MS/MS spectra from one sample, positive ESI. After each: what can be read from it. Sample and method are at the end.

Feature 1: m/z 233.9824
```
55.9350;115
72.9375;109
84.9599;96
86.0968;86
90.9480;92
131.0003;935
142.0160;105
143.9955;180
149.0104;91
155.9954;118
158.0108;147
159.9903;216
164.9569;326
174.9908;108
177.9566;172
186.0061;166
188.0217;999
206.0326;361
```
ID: Likely inorganic or metal-containing ion. This scan alone may not settle the call. The spectrum may be mixed. RT = 3.3 min CE 40.

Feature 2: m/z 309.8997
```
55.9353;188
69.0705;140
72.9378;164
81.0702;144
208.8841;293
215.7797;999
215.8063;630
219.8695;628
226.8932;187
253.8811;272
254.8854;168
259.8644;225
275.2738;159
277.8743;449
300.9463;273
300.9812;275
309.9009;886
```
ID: Likely inorganic or metal-containing ion. The spectrum may be mixed. RT = 3.3 min CE 40.

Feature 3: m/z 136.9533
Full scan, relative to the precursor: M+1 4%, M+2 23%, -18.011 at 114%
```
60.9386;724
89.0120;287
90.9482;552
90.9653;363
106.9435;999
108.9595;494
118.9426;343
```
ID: Likely inorganic or metal-containing ion. RT = 3.3 min CE 40.

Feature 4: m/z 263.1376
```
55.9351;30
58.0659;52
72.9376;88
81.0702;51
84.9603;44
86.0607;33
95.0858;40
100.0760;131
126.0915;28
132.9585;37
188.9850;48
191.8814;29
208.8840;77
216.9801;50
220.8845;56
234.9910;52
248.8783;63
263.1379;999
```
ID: Ion formula probably C12H20N2NaO3+. This ion alone may not settle the call. The spectrum may be mixed. RT = 3.3 min CE 40.

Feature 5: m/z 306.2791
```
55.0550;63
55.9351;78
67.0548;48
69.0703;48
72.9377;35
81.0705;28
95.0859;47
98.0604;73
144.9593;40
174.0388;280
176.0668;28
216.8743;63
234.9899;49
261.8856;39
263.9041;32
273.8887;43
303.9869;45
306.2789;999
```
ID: Ion formula probably C20H36NO+. This spectrum alone may not be enough to confirm it. The spectrum may be mixed. RT = 3.3 min CE 40.

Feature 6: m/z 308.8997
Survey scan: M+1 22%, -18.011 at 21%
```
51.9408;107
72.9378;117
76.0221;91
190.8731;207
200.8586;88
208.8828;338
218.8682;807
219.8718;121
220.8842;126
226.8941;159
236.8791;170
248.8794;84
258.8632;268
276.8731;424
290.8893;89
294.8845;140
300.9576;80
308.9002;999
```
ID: Likely inorganic or metal-containing ion. RT = 3.3 min CE 40.

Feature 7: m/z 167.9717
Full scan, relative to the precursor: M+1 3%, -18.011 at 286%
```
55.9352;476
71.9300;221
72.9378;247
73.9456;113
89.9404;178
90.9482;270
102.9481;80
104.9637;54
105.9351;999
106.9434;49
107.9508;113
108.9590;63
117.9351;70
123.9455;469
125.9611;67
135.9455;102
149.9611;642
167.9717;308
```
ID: Likely inorganic or metal-containing ion. RT = 3.3 min CE 40.

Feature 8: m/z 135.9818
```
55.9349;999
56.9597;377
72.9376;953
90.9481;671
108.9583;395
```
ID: Likely inorganic or metal-containing ion. The spectrum may be mixed. RT = 3.3 min CE 40.

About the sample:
Sample origin: Triticum aestivum
Instrument: Thermo Q Exactive HF-X Orbitrap
This injection: strain: Zhengmai 7698; extract: 80% methanol; method: positive polarity, C18; material: grain; chromatography: Reversed phase; Thermo Hypersil GOLD C18 (100 x 2.1mm, 1.9um); cultivar: ZM7698
Title: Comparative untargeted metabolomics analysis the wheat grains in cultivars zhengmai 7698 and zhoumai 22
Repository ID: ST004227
